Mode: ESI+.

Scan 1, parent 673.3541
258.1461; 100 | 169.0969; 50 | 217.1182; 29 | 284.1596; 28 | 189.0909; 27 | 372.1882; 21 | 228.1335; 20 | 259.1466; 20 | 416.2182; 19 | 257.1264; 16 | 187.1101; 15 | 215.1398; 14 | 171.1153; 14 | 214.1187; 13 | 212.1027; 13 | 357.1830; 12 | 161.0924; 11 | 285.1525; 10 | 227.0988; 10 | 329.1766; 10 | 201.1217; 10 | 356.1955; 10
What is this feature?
Ion C28H49N8O11+, likely [M+H]+ of C28H48N8O11; structure open. A better scan would help confirm this. Retention 2.9 min.
Fragment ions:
  161.0924 C6H13N2O3+
  169.0969 C8H13N2O2+
  171.1153 C13H15+
  189.0909 C12H13O2+
  212.1027 C9H14N3O3+
  214.1187 C9H16N3O3+
  215.1398 C10H19N2O3+
  228.1335 C10H18N3O3+

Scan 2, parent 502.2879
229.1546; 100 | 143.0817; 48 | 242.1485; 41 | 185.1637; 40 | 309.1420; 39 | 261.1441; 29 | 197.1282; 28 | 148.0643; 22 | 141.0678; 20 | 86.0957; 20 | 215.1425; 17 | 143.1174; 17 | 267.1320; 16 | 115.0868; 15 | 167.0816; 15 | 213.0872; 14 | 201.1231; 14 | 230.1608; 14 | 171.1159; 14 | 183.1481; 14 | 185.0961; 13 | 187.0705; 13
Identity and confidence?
Ion formula probably C22H40N5O8+. This spectrum alone may not be enough to confirm it. Retention 2.9 min.
Fragment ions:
  86.0957 C5H12N+
  115.0868 C5H11N2O+
  143.0817 C6H11N2O2+
  143.1174 C7H15N2O+
  167.0816 C8H11N2O2+
  171.1159 C13H15+
  183.1481 C10H19N2O+
  185.0961 C13H13O+
  185.1637 C10H21N2O+
  187.0705 C7H11N2O4+
  197.1282 C10H17N2O2+
  201.1231 C9H17N2O3+
  213.0872 C9H13N2O4+
  215.1425 C15H19O+
  229.1546 C11H21N2O3+
  261.1441 C11H21N2O5+

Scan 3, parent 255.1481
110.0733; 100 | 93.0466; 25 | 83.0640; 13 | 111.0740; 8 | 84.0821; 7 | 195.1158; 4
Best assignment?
[M+H]+ of C11H18N4O3; probably histidyl-dl-valine, CC(C)C(NC(=O)C(N)Cc1cnc[nH]1)C(=O)O or a near isomer. Class: Carboxylic acids and derivatives. Retention 3.8 min.
Candidates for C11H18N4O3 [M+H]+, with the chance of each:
  histidyl-dl-valine, CC(C)C(NC(=O)C(N)Cc1cnc[nH]1)C(=O)O (26%)
  valylhistidine, CC(C)C(N)C(=O)NC(Cc1cnc[nH]1)C(=O)O (4%)
  other (70%)
Fragment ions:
  84.0821 C5H10N+
  93.0466 C5H5N2+

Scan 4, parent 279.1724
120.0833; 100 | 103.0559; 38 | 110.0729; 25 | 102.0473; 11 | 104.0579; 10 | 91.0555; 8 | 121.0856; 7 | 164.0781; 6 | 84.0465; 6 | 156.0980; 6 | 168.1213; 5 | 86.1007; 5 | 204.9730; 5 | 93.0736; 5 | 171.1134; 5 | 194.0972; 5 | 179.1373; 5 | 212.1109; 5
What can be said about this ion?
The ion is C15H23N2O3+. Some main peaks are unassigned, so the spectrum may be mixed. Retention 4.0 min.

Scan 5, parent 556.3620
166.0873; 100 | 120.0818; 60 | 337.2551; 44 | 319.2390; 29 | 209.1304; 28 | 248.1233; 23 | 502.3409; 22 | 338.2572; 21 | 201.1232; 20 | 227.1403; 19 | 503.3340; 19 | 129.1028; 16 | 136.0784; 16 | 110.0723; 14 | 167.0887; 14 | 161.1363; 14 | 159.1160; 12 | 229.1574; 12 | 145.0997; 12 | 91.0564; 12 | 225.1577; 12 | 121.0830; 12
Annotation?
[M+H]+ of C33H49NO6; probably Phe-CA, CC(CCC(=O)NC(Cc1ccccc1)C(=O)O)C1CCC2C3C(O)CC4CC(O)CCC4(C)C3CC(O)C12C or a near isomer. Retention 5.8 min.
Candidates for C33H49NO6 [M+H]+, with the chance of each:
  Phe-CA, CC(CCC(=O)NC(Cc1ccccc1)C(=O)O)C1CCC2C3C(O)CC4CC(O)CCC4(C)C3CC(O)C12C (47%)
  COC(=O)C(NC(=O)CCC(C)C1CCC2C3C(O)CC4CC(O)CCC4(C)C3CC(O)C12C)c1ccccc1 (15%)
  CC(CCC(=O)NCC(=O)OCc1ccccc1)C1CCC2C3C(O)CC4CC(O)CCC4(C)C3CC(O)C12C (7%)
  other (31%)
Fragment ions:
  120.0818 C8H10N+
  145.0997 C11H13+
  159.1160 C12H15+
  166.0873 C9H12NO2+
  209.1304 C16H17+
  227.1403 C16H19O+
  229.1574 C16H21O+
  319.2390 C24H31+
  503.3340 C30H47O6+

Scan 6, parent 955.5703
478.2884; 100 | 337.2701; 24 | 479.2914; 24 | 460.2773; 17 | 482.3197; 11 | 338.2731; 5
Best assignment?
A weak lead: LPE 18:2, C23H44NO7P, [2M+H]+. This ion alone may not settle the call. Retention 6.4 min.

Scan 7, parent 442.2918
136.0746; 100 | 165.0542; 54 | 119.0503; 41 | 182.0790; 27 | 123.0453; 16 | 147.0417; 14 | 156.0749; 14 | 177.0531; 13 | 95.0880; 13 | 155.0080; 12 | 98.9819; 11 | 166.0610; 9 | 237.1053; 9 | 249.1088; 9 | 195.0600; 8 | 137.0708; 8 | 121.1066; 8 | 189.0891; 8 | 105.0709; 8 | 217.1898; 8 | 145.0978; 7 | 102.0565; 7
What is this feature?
Probably FA 18:3 amide of tyrosine, C27H39NO4, as [M+H]+. Retention 7.2 min.
Fragment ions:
  102.0565 C4H8NO2+
  105.0709 C8H9+
  119.0503 C8H7O+
  123.0453 C7H7O2+
  136.0746 C8H10NO+
  165.0542 C9H9O3+
  177.0531 C10H9O3+
  182.0790 C9H12NO3+
  189.0891 C12H13O2+

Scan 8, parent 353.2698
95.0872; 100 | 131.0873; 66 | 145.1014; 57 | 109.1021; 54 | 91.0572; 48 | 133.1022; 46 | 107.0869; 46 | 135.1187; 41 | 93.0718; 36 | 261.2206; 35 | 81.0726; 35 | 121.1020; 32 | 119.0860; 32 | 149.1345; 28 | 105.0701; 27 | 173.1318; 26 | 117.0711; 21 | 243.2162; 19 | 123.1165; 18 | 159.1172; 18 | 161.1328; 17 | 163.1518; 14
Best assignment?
A weak lead: MG 18:3, C21H36O4, [M+H]+. A better scan would help confirm this. Retention 7.3 min.
Fragment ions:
  95.0872 C7H11+
  105.0701 C8H9+
  107.0869 C8H11+
  109.1021 C8H13+
  117.0711 C9H9+
  119.0860 C9H11+
  121.1020 C9H13+
  123.1165 C9H15+
  131.0873 C10H11+
  133.1022 C10H13+
  145.1014 C11H13+
  159.1172 C12H15+
  161.1328 C12H17+
  173.1318 C13H17+
  261.2206 C18H29O+

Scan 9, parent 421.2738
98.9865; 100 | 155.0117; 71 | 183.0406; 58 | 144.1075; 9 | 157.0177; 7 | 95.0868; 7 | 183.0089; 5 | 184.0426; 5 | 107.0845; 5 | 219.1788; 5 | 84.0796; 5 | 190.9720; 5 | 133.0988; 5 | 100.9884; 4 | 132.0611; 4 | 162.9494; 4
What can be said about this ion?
Ion formula probably C21H42O6P+. Retention 7.5 min.

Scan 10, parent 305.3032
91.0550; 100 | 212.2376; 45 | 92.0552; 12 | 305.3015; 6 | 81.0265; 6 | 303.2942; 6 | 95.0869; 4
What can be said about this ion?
[M]+ of C21H38N; probably Benzododecinium, CCCCCCCCCCCC[N+](C)(C)Cc1ccccc1 or a near isomer. The selected precursor is its M+1 isotope peak. Retention 8.0 min.

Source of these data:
Species: Mus musculus
Acquired on: maXis
Health: healthy
Method: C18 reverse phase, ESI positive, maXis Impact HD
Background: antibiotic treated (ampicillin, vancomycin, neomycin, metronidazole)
Extract: methanol-water (7:3)
Material: jejunum
Treatment: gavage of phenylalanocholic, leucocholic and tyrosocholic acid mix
Title: Antibiotic Mice All Tissue
Keywords: Antibiotics, Bile Acids, Mice tissue
Repository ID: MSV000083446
